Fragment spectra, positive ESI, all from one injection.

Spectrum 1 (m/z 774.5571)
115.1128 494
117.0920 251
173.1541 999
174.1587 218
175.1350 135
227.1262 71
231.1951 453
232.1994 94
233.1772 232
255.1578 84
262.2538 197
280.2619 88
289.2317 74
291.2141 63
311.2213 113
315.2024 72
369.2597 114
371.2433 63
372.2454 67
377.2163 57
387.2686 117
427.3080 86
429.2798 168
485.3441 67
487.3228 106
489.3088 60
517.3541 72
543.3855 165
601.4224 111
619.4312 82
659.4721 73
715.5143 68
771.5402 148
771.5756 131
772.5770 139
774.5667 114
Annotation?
Small ions: 173.1541 C10H21O2+, 117.0920 C6H13O2+, 115.1128 C7H15O+. Retention 9.5 min.

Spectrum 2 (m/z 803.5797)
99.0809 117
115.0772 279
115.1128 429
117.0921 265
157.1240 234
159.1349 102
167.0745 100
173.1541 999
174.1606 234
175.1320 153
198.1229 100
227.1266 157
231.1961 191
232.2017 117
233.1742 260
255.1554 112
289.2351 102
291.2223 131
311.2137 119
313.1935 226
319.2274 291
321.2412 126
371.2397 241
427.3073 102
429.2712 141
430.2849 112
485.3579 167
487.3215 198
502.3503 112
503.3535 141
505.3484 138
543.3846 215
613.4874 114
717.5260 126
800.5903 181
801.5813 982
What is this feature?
Small ions: 174.1606 C8H20N3O+, 173.1541 C10H21O2+, 115.1128 C7H15O+, 99.0809 C6H11O+. Retention 9.6 min.

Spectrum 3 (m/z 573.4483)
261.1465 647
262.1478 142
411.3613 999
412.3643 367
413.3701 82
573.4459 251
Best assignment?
Ion formula probably C36H61O5+. A better scan would help confirm this. Retention 9.2 min.

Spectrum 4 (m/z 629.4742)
315.1550 48 C17H24NaO4+
317.1726 999 C17H26NaO4+
318.1773 154
345.2054 51
347.2206 103
348.2235 52
375.2463 71
626.5040 62
629.4727 270 C37H66NaO6+ (precursor)
Identity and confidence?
Ion formula probably C37H66NaO6+. Another ion of the same compound would help confirm this. Retention 9.4 min.

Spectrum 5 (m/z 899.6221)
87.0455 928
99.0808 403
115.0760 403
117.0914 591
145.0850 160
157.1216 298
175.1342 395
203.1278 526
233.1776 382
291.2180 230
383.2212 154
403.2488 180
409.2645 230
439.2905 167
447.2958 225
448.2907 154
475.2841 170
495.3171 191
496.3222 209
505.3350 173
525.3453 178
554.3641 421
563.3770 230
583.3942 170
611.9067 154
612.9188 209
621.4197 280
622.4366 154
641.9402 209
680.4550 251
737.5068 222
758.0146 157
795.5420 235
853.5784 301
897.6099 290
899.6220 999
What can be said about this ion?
Neutral losses: C2H6O to 853.5784. Small ions: 117.0914 C6H13O2+, 115.0760 C6H11O2+, 99.0808 C6H11O+. Retention 9.2 min.

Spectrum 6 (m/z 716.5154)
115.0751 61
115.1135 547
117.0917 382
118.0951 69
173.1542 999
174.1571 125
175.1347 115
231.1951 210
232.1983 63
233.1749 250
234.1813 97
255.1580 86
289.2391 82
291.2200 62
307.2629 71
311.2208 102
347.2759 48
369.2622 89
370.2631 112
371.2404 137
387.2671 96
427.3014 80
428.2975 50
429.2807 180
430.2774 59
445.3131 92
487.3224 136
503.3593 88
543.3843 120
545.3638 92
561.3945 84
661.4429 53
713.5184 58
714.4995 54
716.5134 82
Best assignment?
Small ions: 173.1542 C10H21O2+, 117.0917 C6H13O2+. Retention 9.1 min.

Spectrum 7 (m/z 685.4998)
399.2122 41 C22H32NaO5+
401.2301 999 C22H34NaO5+
402.2333 330
403.2391 53
431.2766 44
683.4938 75
685.5016 436 C40H70NaO7+ (precursor)
What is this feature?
Ion formula probably C40H70NaO7+. Retention 9.4 min.

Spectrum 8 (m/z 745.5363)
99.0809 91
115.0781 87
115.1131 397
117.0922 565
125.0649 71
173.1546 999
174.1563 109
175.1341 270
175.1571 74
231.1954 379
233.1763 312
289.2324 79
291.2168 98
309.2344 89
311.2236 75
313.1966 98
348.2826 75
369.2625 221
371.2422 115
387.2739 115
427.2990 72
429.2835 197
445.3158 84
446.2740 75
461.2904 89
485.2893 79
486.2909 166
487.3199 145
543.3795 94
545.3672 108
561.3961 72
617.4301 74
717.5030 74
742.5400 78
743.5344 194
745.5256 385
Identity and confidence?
Small ions: 173.1546 C10H21O2+, 99.0809 C6H11O+. Retention 9.3 min.

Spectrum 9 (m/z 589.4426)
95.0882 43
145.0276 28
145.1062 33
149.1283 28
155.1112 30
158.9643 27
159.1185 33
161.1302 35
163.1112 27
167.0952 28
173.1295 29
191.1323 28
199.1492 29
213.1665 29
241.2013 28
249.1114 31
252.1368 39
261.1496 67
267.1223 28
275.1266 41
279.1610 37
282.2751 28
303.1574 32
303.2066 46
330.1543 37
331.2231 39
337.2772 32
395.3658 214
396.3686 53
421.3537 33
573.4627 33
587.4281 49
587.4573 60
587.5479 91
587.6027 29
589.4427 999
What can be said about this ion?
Ion formula probably C36H61O6+. A better scan would help confirm this. Retention 9.3 min.

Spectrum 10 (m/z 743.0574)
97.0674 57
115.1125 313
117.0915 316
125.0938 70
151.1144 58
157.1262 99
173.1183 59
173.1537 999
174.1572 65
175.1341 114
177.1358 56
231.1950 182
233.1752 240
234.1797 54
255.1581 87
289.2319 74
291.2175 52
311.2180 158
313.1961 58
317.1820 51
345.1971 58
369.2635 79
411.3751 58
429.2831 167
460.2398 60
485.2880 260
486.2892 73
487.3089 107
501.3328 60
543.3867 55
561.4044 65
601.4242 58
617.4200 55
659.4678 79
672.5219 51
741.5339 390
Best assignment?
Small ions: 117.0915 C6H13O2+, 115.1125 C7H15O+. Retention 9.3 min.

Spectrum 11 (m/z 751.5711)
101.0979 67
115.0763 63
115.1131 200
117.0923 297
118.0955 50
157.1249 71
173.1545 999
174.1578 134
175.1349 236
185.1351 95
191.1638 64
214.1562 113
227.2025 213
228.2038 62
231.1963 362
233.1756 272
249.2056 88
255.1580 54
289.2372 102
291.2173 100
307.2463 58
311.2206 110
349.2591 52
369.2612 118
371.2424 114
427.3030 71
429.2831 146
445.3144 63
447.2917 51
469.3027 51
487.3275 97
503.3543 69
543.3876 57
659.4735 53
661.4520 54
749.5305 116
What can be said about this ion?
Small ions: 173.1545 C10H21O2+, 115.0763 C6H11O2+. Retention 9.2 min.

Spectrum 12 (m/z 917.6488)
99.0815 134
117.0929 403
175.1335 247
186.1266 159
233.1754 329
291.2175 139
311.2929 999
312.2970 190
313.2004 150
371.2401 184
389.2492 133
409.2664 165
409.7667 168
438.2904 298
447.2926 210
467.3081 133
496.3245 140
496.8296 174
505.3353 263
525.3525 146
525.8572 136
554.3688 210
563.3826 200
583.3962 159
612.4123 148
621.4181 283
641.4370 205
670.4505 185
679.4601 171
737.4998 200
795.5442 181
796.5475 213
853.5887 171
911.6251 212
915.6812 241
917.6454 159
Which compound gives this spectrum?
Small ions: 99.0815 C6H11O+. Retention 9.3 min.

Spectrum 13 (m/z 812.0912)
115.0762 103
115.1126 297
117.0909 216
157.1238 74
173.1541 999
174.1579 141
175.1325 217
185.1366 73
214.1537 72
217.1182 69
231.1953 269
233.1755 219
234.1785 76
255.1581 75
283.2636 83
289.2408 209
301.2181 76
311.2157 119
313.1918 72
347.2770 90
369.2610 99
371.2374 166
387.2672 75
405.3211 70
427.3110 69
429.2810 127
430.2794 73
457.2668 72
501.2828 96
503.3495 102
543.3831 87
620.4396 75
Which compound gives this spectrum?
Small ions: 115.1126 C7H15O+, 115.0762 C6H11O2+. Retention 9.6 min.

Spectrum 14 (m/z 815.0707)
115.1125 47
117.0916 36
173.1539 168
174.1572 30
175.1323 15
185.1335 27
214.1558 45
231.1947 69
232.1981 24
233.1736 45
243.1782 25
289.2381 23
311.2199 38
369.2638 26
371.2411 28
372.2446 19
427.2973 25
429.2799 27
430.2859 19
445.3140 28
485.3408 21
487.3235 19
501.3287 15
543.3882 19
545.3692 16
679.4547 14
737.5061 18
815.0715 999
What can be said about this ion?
Small ions: 117.0916 C6H13O2+, 115.1125 C7H15O+. Retention 9.6 min.

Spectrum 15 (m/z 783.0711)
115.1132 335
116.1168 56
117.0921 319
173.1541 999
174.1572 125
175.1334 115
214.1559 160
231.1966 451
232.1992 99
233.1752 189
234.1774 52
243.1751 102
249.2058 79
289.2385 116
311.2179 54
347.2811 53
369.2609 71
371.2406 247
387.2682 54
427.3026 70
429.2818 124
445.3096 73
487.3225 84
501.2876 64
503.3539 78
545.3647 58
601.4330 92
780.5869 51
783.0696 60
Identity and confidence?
Small ions: 173.1541 C10H21O2+, 117.0921 C6H13O2+. Retention 9.4 min.

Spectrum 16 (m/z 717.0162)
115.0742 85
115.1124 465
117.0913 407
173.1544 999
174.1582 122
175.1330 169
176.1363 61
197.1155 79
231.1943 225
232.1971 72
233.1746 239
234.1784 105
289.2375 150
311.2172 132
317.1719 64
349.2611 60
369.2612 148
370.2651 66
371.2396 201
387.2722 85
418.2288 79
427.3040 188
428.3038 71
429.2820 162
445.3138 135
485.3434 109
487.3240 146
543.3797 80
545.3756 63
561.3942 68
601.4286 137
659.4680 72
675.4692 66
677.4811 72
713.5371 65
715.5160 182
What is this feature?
Small ions: 173.1544 C10H21O2+, 115.1124 C7H15O+. Retention 9.1 min.

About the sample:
Source: Homo sapiens
Instrument: maXis
Sample: side: Right; time: clinic visit; material: hand skin swab; method: reverse phase C18, ESI positive, maXis Impact HD; treatment: immunosuppressant therapy after organ transplant; extract: methanol 100%; clinical group: transplant recipients, chronic illness
Title: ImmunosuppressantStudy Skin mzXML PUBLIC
